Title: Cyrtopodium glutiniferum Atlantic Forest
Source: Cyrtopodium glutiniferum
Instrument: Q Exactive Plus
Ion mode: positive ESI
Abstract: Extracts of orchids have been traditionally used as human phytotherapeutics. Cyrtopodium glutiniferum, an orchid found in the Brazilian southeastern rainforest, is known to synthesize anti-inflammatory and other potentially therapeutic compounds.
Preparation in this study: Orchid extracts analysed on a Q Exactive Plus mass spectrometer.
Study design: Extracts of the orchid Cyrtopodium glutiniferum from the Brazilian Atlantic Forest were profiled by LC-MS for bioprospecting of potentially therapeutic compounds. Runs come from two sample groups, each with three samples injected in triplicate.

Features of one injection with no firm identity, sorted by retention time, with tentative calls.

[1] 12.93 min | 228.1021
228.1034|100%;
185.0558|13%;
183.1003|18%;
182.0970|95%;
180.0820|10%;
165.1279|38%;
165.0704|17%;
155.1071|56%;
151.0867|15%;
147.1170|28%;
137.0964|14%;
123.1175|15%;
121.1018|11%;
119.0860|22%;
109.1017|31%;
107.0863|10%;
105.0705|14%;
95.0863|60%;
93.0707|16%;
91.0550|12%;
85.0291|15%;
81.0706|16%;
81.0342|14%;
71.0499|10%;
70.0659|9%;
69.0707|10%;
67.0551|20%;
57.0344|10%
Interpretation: Likely formula C14H13NO2 ([M+H]+, ion C14H14NO2+).

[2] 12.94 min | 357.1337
357.1336|100% <precursor>;
340.2483|32%;
339.0865|23%;
327.1236|10% <C19H19O5+ (loss of CH2O)>;
307.0949|10%;
307.0599|24%;
254.2118|33%;
229.0620|17%;
179.0342|30% <C9H7O4+>;
177.0552|37% <C10H9O3+>;
167.0705|11% <C9H11O3+>;
161.0606|32% <C10H9O2+>;
149.0601|11% <C9H9O2+>;
146.0367|11% <C9H6O2+•>;
137.0600|42% <C8H9O2+>;
121.0652|10% <C8H9O+>;
120.0660|34%;
109.1019|10% <C8H13+>;
107.0861|17% <C8H11+>;
107.0495|11% <C7H7O+>;
106.0504|49%;
102.0556|10%;
95.0862|22% <C7H11+>;
91.0548|23% <C7H7+>;
89.0603|10% <C4H9O2+>;
81.0707|23% <C6H9+>;
74.0609|10%;
67.0550|16% <C5H7+>
Interpretation: Best ion formula, uncertain: C20H21O6+.

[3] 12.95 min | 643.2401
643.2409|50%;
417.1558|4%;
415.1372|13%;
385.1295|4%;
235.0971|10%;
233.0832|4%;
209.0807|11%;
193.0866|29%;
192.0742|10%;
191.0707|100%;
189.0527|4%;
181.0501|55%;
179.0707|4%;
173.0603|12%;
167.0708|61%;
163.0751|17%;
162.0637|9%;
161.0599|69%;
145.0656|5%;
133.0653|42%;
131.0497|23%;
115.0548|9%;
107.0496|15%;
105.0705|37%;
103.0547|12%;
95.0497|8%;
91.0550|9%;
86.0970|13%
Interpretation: Low-mass fragments fit 115.0548 C9H7+, 107.0496 C7H7O+, 105.0705 C8H9+, 103.0547 C8H7+, 95.0497 C6H7O+, 91.0550 C7H7+, 86.0970 C5H12N+.

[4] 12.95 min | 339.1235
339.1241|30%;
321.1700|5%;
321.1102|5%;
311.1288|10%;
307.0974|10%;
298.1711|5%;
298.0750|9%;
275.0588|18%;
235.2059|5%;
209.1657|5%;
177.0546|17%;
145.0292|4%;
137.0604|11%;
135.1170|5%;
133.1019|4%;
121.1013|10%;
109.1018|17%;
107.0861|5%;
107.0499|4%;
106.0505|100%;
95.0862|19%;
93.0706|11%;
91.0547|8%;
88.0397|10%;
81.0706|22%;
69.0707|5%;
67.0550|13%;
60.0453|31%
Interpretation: The ion is C20H19O5+. This scan alone may not settle the call.

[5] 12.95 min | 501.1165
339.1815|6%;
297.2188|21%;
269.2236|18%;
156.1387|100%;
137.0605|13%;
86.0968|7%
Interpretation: Low-mass fragments fit 156.1387 C9H18NO+, 137.0605 C8H9O2+, 86.0968 C5H12N+.

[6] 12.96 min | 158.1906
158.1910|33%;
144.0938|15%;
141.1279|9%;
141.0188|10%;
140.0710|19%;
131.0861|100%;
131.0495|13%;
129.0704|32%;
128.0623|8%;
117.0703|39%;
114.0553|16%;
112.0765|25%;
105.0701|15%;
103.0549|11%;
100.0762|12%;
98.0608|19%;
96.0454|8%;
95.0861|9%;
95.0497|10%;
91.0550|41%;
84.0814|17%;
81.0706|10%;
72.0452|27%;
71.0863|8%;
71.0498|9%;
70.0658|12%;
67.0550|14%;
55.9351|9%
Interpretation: Best ion formula, uncertain: C10H24N+. This spectrum alone may not be enough to confirm it. Some main peaks are unassigned, so the spectrum may be mixed.

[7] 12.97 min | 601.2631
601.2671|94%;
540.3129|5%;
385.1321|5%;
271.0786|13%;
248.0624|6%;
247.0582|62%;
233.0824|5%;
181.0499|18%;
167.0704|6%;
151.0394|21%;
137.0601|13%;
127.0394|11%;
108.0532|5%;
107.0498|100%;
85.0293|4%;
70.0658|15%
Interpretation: Low-mass fragments fit 151.0394 C8H7O3+, 127.0394 C6H7O3+, 107.0498 C7H7O+, 70.0658 C4H8N+.

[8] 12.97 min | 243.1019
243.1022|100% <precursor>;
228.0787|4% <C14H12O3+•>;
225.0916|7% <C15H13O2+ (loss of H2O)>;
212.0824|3%;
211.0754|7% <C14H11O2+ (loss of CH4O)>;
210.0678|5% <C14H10O2+•>;
197.0969|5% <C14H13O+ (loss of CH2O2)>;
183.0809|6% <C13H11O+ (loss of C2H4O2)>;
182.0735|3% <C13H10O+•>;
165.0701|9% <C13H9+ (loss of C2H6O3)>;
159.0808|3% <C11H11O+ (loss of C4H4O2)>;
150.0677|4% <C9H10O2+•>;
149.0601|18% <C9H9O2+ (loss of C6H6O)>;
147.0806|3% <C10H11O+ (loss of C5H4O2)>;
137.0600|4% <C8H9O2+>;
135.0442|2% <C8H7O2+>;
134.0679|2%;
133.0652|24% <C9H9O+>;
125.0599|3% <C7H9O2+>;
123.0445|10% <C7H7O2+>;
122.0685|3%;
121.0653|23% <C8H9O+>;
121.0288|2% <C7H5O2+>;
119.0497|19% <C8H7O+>;
107.0497|12% <C7H7O+>;
105.0706|10% <C8H9+>;
95.0496|2% <C6H7O+>;
91.0550|18% <C7H7+>
Interpretation: Likely Pinostilbene, COc1cc(O)cc(C=Cc2ccc(O)cc2)c1 or a close isomer (C15H14O3, [M+H]+). Class: Stilbenes.
Possible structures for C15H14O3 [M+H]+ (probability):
  Pinostilbene, COc1cc(O)cc(C=Cc2ccc(O)cc2)c1, p=0.22
  3-[2-(2-hydroxyphenyl)ethenyl]-5-methoxyphenol, COc1cc(O)cc(C=Cc2ccccc2O)c1, p=0.11
  Desoxyrhapontigenin, COc1ccc(C=Cc2cc(O)cc(O)c2)cc1, p=0.05
  3-[(E)-2-(3-hydroxyphenyl)ethenyl]-5-methoxyphenol, COc1cc(O)cc(C=Cc2cccc(O)c2)c1, p=0.03
  not listed, p=0.59

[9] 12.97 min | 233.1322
233.1326|30% <precursor>;
216.0657|10%;
215.0822|14%;
188.0707|8%;
187.0875|7%;
157.1059|14%;
156.1024|100% <C8H14NO2+ (loss of C2H7NS)>;
149.0747|34% <C5H13N2OS+ (loss of C5H8O)>;
138.0553|5%;
132.0481|18% <C5H10NOS+>;
131.0644|6% <C5H11N2S+>;
126.0556|5% <C6H8NO2+>;
119.0861|8% <C9H11+>;
114.0921|6% <C6H12NO+>;
114.0377|7% <C5H8NS+>;
105.0706|7% <C8H9+>;
102.0379|10% <C4H8NS+>;
95.0862|6% <C7H11+>;
95.0498|5% <C6H7O+>;
91.0547|5% <C7H7+>;
86.0971|22% <C5H12N+>;
85.0655|14% <C5H9O+>;
81.0704|5% <C6H9+>;
81.0343|7% <C5H5O+>;
78.0380|8% <C2H8NS+>;
73.0293|7% <C3H5O2+>;
72.0452|11% <C3H6NO+>;
57.0708|52% <C4H9+>
Interpretation: Likely formula C10H20N2O2S ([M+H]+, ion C10H21N2O2S+).
Possible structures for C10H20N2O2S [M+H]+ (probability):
  CCC(C)C(=O)NCCC(=O)NCCS (in silico), p=0.10
  not listed, p=0.90

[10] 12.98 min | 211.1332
211.1332|37% <precursor>;
194.0817|84%;
193.1219|35%;
175.1121|24% <C12H15O+ (loss of 2 H2O)>;
166.0868|27%;
149.0602|27% <C9H9O2+ (loss of C3H10O)>;
147.1175|40% <C11H15+ (loss of CH2O2 + H2O)>;
138.0918|44%;
123.0444|39% <C7H7O2+ (loss of C5H12O)>;
119.0861|33% <C9H11+ (loss of C3H8O3)>;
113.0601|28% <C6H9O2+ (loss of C6H10O)>;
111.0447|27% <C6H7O2+>;
109.1018|33% <C8H13+>;
105.0705|32% <C8H9+>;
98.0608|100%;
97.0655|45% <C6H9O+>;
95.0862|42% <C7H11+>;
95.0499|58% <C6H7O+>;
93.0706|25% <C7H9+>;
91.0549|71% <C7H7+>;
83.0864|26% <C6H11+>;
81.0707|39% <C6H9+>;
81.0343|38% <C5H5O+>;
79.0550|33% <C6H7+>;
71.0500|29% <C4H7O+>;
69.0707|77% <C5H9+>;
67.0550|42% <C5H7+>;
57.0344|27% <C3H5O+>
Interpretation: Likely formula C12H18O3 ([M+H]+, ion C12H19O3+).

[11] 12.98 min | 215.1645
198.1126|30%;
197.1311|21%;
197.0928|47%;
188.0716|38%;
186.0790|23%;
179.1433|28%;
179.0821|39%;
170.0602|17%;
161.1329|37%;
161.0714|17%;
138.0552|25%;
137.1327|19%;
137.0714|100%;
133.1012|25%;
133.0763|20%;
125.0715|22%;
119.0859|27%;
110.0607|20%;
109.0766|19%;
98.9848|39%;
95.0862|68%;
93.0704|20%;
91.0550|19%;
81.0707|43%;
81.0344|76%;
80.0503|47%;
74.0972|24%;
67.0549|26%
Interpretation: Likely formula C12H22O3 ([M+H]+, ion C12H23O3+).

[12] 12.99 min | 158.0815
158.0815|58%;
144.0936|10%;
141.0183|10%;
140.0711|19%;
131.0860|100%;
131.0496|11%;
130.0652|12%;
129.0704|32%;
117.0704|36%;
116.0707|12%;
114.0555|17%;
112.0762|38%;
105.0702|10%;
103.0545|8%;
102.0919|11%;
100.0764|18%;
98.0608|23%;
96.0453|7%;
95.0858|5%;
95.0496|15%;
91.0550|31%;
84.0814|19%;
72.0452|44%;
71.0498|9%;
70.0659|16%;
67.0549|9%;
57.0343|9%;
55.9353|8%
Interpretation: Likely formula C7H11NO3 ([M+H]+, ion C7H12NO3+).

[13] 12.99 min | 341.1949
341.1961|100% <precursor>;
324.2186|21%;
323.1876|13%;
309.1140|9%;
305.1761|4%;
175.0759|4% <C11H11O2+>;
167.0712|5% <C9H11O3+>;
152.1079|8%;
137.0601|16% <C8H9O2+>;
133.1018|8% <C10H13+>;
129.0702|8% <C10H9+>;
121.0654|4% <C8H9O+>;
109.1016|7% <C8H13+>;
107.0863|11% <C8H11+>;
107.0497|4% <C7H7O+>;
106.0505|25%;
97.0657|7% <C6H9O+>;
95.0864|22% <C7H11+>;
93.0707|10% <C7H9+>;
91.0549|4% <C7H7+>;
88.0402|7%;
85.0291|4% <C4H5O2+>;
84.0454|4%;
81.0707|13% <C6H9+>;
79.0551|10% <C6H7+>;
69.0707|4% <C5H9+>;
67.0552|11% <C5H7+>;
60.0453|16%
Interpretation: Best ion formula, uncertain: C16H30NaO6+. This ion alone may not settle the call.

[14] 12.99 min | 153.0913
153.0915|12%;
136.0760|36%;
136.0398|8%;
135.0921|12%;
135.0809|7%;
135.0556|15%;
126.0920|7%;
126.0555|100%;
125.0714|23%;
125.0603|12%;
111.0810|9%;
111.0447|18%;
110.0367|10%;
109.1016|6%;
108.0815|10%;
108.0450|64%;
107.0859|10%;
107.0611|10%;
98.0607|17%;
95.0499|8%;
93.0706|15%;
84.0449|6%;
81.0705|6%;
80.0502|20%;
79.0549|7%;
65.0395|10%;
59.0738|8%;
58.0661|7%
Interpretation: Likely formula C9H12O2 ([M+H]+, ion C9H13O2+). Some main peaks are unassigned, so the spectrum may be mixed.

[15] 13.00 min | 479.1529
479.1571|16% <precursor>;
462.2477|8%;
351.2160|9%;
333.2025|8%;
164.0721|4%;
137.0597|4% <C8H9O2+>;
107.0497|100% <C7H7O+>;
81.0705|7% <C6H9+>
Interpretation: Likely formula C21H28O11 ([M+Na]+, ion C21H28NaO11+). This scan alone may not settle the call.

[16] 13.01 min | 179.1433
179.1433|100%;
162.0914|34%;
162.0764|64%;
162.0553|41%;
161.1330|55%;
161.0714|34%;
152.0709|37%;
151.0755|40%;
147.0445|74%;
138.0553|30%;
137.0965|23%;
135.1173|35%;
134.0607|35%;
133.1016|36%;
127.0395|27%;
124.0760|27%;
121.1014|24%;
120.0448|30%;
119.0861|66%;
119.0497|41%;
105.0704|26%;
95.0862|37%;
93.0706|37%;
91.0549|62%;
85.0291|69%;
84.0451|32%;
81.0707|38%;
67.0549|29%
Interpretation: Neutral losses: H2O to 161.1330, C3H6 to 137.0965, C2H6O to 133.1016. Low-mass fragments fit 161.1330 C12H17+, 137.0965 C9H13O+, 135.1173 C10H15+, 133.1016 C10H13+, 121.1014 C9H13+, 119.0861 C9H11+, 105.0704 C8H9+, 95.0862 C7H11+, 93.0706 C7H9+, 91.0549 C7H7+, 81.0707 C6H9+, 67.0549 C5H7+.

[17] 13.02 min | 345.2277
328.2525|9%;
327.2146|15%;
327.1228|10%;
309.2066|20% <C18H29O4+ (loss of 2 H2O)>;
299.0925|11%;
292.1993|22%;
291.1961|100% <C18H27O3+ (loss of 3 H2O)>;
273.1867|18% <C18H25O2+ (loss of H8O4)>;
177.0547|11% <C10H9O3+>;
157.0650|14% <C11H9O+>;
155.0706|14% <C8H11O3+>;
149.0966|24% <C10H13O+>;
130.1231|22%;
123.0810|46% <C8H11O+>;
121.0651|10% <C8H9O+>;
109.0655|14% <C7H9O+>;
107.0862|11% <C8H11+>;
107.0497|36% <C7H7O+>;
106.0507|10%;
105.0708|11% <C8H9+>;
97.1017|9% <C7H13+>;
95.0861|19% <C7H11+>;
95.0500|9% <C6H7O+>;
93.0706|14% <C7H9+>;
81.0707|15% <C6H9+>;
71.0498|9% <C4H7O+>;
69.0343|65% <C4H5O+>;
67.0551|13% <C5H7+>
Interpretation: Likely formula C18H32O6 ([M+H]+, ion C18H33O6+).
Possible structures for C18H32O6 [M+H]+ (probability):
  delta14-10-PhytoF, CCC(O)C=CC1OC(C(O)CCCCCCCC(=O)O)CC1O, p=0.07
  FA 18:2+4O, CCC(O)C1CC(O)C(C=CC(O)CCCCCCCC(=O)O)O1, p=0.06
  delta10-13-PhytoF, CCC1OC(C(O)C=CC(O)CCCCCCCC(=O)O)CC1O, p=0.04
  delta14-9-PhytoF, CCC(O)C=CC(O)C1CC(O)C(CCCCCCCC(=O)O)O1, p=0.04
  not listed, p=0.79

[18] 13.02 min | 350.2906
350.2909|100% <precursor>;
319.0980|5%;
293.0817|2%;
289.2570|4%;
288.2544|17% <C16H34NO3+ (loss of C2H6O2)>;
276.0783|5%;
265.0871|2%;
245.2311|9%;
244.2277|45% <C14H30NO2+>;
190.1444|2% <C9H20NO3+>;
189.0549|6%;
177.0552|9%;
176.1290|2% <C8H18NO3+>;
156.1752|3% <C10H22N+>;
146.1178|6% <C7H16NO2+>;
145.0290|5%;
132.1024|7% <C6H14NO2+>;
86.0970|3% <C5H12N+>;
84.0814|4% <C5H10N+>;
81.0705|2% <C6H9+>;
72.0813|2% <C4H10N+>;
71.0863|2% <C5H11+>;
70.0660|17% <C4H8N+>;
57.0706|3% <C4H9+>
Interpretation: Likely formula C18H39NO5 ([M+H]+, ion C18H40NO5+).
Possible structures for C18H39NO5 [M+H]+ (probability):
  CCCCCCCCN(CCOCCO)CCOCCOCCO (in silico), p=0.13
  not listed, p=0.87

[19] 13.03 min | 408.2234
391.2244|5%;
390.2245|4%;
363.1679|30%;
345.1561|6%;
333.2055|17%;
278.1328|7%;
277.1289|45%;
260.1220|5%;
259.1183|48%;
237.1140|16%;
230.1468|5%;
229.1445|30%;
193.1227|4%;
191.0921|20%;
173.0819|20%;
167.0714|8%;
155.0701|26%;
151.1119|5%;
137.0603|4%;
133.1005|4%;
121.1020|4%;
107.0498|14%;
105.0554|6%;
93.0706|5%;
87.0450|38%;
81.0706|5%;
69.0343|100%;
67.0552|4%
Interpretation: Low-mass fragments fit 173.0819 C8H13O4+, 167.0714 C9H11O3+, 107.0498 C7H7O+, 105.0554 C4H9O3+, 93.0706 C7H9+.
